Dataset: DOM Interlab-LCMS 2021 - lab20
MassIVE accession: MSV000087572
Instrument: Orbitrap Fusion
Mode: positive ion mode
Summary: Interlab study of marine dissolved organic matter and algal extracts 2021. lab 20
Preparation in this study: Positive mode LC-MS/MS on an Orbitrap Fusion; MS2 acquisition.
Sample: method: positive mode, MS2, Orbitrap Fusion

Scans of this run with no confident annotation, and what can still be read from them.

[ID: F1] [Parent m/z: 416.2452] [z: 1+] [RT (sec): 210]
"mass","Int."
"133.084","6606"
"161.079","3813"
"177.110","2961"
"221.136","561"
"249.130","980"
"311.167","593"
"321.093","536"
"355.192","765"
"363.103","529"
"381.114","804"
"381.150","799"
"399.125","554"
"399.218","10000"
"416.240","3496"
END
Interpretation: Likely formula C17H34O10 ([M+NH4]+, ion C17H38NO10+).
Possible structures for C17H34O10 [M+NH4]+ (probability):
- COC(=O)COCCOCCOCCOCCOCCOCCOCCO: 0.09
- O=C(O)CCOCCOCCOCCOCCOCCOCCOCCO: 0.05
- something else: 0.86
Annotated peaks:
- m/z 416.240 C17H38NO10+ (precursor)
- m/z 399.218 C17H35O10+ loss of NH3
- m/z 355.192 C15H31O9+ loss of C2H7NO
- m/z 311.167 C13H27O8+
- m/z 221.136 C10H21O5+
- m/z 177.110 C8H17O4+
- m/z 161.079 C7H13O4+
- m/z 133.084 C6H13O3+

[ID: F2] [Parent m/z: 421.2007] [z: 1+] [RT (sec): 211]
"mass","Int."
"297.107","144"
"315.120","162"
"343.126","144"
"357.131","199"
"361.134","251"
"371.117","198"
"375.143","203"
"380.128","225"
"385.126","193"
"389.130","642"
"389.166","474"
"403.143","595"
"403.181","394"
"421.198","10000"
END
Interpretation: Best ion formula, uncertain: C17H34NaO10+. Another ion of the same compound would help confirm this.

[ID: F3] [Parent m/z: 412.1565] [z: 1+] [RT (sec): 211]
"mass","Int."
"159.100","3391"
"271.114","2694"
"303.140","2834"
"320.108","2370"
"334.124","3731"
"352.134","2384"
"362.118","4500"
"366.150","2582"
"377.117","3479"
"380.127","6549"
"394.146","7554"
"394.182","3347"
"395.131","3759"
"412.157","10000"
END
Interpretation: The ion is C19H26NO9+.

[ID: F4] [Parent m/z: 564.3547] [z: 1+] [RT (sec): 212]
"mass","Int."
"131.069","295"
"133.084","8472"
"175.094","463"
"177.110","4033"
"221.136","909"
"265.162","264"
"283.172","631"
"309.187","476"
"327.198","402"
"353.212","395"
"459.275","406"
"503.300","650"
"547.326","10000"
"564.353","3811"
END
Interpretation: Likely dodecaethylene glycol, OCCOCCOCCOCCOCCOCCOCCOCCOCCOCCOCCOCCO (C24H50O13, [M+NH4]+). Class: Organooxygen compounds.
Possible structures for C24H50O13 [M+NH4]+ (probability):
- dodecaethylene glycol, OCCOCCOCCOCCOCCOCCOCCOCCOCCOCCOCCOCCO: 0.80
- something else: 0.20
Annotated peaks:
- m/z 564.353 C24H54NO13+ (precursor)
- m/z 547.326 C24H51O13+ loss of NH3
- m/z 503.300 C22H47O12+ (piece *OCCOCCOCCOCCOCCOCCOCCOCCOCCOCCOCCO)
- m/z 459.275 C20H43O11+ (piece *OCCOCCOCCOCCOCCOCCOCCOCCOCCOCCO)
- m/z 327.198 C14H31O8+ (piece *OCCOCCOCCOCCOCCOCCOCCO)
- m/z 309.187 C14H29O7+ (piece *CCOCCOCCOCCOCCOCCOCCO)
- m/z 283.172 C12H27O7+ (piece *OCCOCCOCCOCCOCCOCCO)
- m/z 221.136 C10H21O5+ (piece *CCOCCOCCOCCOCCO)
- m/z 177.110 C8H17O4+ (piece *CCOCCOCCOCCO)
- m/z 175.094 C8H15O4+
- m/z 133.084 C6H13O3+ (piece *CCOCCOCCO)

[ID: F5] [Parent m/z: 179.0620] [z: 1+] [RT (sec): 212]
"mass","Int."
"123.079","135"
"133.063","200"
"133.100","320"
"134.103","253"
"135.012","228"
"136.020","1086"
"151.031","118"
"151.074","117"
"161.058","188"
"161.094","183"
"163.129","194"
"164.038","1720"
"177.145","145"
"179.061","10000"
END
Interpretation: Likely formula C9H10N2S ([M+H]+, ion C9H11N2S+).
Possible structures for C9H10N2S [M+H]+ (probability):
- N,N-dimethyl-1,3-benzothiazol-2-amine, CN(C)c1nc2ccccc2s1: 0.25
- something else: 0.75
Annotated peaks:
- m/z 179.061 C9H11N2S+ (precursor)
- m/z 164.038 C8H8N2S+•
- m/z 151.031 C7H7N2S+ loss of C2H4
- m/z 136.020 C7H6NS+ loss of C2H5N
- m/z 135.012 C7H5NS+•

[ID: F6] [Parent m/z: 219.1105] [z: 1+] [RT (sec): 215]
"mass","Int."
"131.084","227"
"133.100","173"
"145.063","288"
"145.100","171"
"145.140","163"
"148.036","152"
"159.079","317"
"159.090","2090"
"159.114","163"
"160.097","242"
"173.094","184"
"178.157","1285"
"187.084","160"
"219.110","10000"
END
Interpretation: Likely formula C12H14N2O2 ([M+H]+, ion C12H15N2O2+).
Annotated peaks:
- m/z 219.110 C12H15N2O2+ (precursor)
- m/z 187.084 C11H11N2O+ loss of CH4O
- m/z 160.097 C10H12N2+•
- m/z 159.090 C10H11N2+ loss of C2H4O2
- m/z 159.079 C11H11O+ loss of CH4N2O
- m/z 145.100 C11H13+ loss of CH2N2O2
- m/z 145.063 C10H9O+ loss of C2H6N2O
- m/z 133.100 C10H13+ loss of C2H2N2O2
- m/z 131.084 C10H11+ loss of C2H4N2O2

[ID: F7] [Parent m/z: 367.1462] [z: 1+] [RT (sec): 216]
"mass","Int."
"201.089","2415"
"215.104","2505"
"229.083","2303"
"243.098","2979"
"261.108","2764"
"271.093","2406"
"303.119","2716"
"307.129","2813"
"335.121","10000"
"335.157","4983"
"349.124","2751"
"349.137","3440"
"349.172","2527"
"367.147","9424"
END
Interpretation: Neutral losses: CH4O to 335.121.

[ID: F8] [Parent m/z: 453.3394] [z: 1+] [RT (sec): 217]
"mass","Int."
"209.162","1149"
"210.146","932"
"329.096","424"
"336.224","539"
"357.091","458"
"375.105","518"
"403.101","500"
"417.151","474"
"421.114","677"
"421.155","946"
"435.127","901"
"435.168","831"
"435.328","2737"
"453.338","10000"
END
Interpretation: The ion is C24H45N4O4+. This scan alone may not settle the call.
